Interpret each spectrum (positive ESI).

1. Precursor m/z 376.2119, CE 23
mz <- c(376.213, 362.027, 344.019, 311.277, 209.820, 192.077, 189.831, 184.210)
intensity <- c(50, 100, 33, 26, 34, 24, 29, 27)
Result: Ion formula probably C21H30NO5+. This ion alone may not settle the call. Some main peaks are unassigned, so the spectrum may be mixed. Eluted at 6.7 min.

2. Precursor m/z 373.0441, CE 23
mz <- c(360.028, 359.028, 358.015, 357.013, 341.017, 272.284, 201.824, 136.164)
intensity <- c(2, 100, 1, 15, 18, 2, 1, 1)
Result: Likely siloxane background ion. (p = 0.95). Eluted at 6.7 min.

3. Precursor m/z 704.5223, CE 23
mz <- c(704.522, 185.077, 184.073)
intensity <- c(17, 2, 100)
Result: [M+H]+ of PC 30:1, C38H74NO8P. (p = 0.98). Eluted at 6.7 min.
Peaks:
  704.522 precursor
  184.073 C5H15NO4P+

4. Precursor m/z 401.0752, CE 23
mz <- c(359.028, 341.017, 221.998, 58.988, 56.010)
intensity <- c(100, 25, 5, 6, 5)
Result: Likely siloxane background ion. This scan alone may not settle the call. (p = 0.93). Eluted at 6.7 min.

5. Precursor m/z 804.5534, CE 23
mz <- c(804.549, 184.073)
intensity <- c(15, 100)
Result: Ion C46H79NO8P+, likely [M+H]+ of C46H78NO8P; structure open. Likely class: Glycerophospholipids. This scan alone may not settle the call. (p = 0.84). Eluted at 6.7 min.
Peaks:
  804.549 precursor
  184.073 C5H15NO4P+

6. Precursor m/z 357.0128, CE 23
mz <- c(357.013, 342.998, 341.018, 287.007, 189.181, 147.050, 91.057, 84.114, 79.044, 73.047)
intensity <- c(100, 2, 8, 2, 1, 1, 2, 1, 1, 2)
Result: Likely siloxane background ion. (p = 0.95). Eluted at 6.7 min.

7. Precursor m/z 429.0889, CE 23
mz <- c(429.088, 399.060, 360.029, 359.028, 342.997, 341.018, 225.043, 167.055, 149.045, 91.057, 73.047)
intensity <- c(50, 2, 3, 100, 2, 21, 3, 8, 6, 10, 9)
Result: Likely siloxane background ion. (p = 0.95). Eluted at 6.7 min.

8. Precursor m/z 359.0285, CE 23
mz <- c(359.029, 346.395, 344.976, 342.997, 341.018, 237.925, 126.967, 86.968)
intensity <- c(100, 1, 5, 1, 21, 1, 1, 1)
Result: Likely siloxane background ion. (p = 0.95). Eluted at 6.7 min.

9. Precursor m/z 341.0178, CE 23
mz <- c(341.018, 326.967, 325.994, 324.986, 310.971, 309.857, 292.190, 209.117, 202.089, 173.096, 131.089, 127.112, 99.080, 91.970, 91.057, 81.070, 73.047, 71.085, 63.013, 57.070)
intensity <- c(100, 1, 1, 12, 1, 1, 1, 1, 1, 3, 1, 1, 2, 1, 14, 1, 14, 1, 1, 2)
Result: No annotation. Eluted at 6.7 min.

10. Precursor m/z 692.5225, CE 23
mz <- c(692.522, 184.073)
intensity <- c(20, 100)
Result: Ion C37H75NO8P+, likely [M+H]+ of C37H74NO8P; structure open. Likely class: Glycerophospholipids. This scan alone may not settle the call. (p = 0.92). Eluted at 6.7 min.
Peaks:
  692.522 precursor
  184.073 C5H15NO4P+

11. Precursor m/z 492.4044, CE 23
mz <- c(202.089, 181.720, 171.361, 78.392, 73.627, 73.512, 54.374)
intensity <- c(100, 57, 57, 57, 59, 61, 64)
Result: Ion formula probably C30H54NO4+. This scan alone may not settle the call. Some main peaks are unassigned, so the spectrum may be mixed. Eluted at 6.7 min.

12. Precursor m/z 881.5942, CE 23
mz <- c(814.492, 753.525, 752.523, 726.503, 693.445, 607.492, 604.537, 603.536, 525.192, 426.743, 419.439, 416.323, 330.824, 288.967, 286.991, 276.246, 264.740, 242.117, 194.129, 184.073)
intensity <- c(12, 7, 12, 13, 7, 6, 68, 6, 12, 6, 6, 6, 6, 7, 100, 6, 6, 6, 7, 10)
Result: Ion formula probably C45H87NO13P+. The selected precursor is its M+1 isotope peak. (p = 0.79). Eluted at 6.7 min.

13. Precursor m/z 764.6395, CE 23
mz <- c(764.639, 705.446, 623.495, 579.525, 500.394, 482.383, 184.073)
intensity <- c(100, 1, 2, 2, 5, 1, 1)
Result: Ion formula probably C46H86NO7+. This spectrum alone may not be enough to confirm it. (p = 0.69). Eluted at 6.7 min.
Peaks:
  764.639 precursor
  500.394 C28H54NO6+
  482.383 C28H52NO5+
  184.073 C9H12O4+•

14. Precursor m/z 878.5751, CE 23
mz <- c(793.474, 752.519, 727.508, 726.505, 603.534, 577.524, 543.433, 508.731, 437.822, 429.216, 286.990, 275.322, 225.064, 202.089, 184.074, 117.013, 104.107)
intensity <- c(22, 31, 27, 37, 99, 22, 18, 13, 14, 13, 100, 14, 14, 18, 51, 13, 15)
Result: Ion formula probably C45H85NO13P+. This ion alone may not settle the call. (p = 0.78). Eluted at 6.7 min.
Peaks:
  793.474 C39H72NO13P+•
  603.534 C39H71O4+
  429.216 C24H31NO6+•
  225.064 C10H11NO5+•
  184.074 C5H15NO4P+

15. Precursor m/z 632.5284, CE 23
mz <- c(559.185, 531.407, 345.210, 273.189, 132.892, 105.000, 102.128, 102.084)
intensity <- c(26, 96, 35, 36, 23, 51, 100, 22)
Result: Candidate ion formulas, none certain: C36H74NO5S+ (score 0.13, explains 73%). Eluted at 6.8 min.

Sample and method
Species: Homo sapiens
Acquired on: Thermo Orbitrap Exploris 240
Study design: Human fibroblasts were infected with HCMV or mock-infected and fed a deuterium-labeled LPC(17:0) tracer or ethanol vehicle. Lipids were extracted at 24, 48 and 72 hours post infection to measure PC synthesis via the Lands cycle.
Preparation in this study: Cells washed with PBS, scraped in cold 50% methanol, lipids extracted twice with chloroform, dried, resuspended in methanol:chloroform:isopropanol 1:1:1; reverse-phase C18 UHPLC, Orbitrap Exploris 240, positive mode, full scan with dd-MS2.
Sample: material: cultured fibroblast cells; time: 72 hours post infection; strain: HFF-hTERT fibroblasts; treatment: HCMV infection (TB40/E-GFP)
Study: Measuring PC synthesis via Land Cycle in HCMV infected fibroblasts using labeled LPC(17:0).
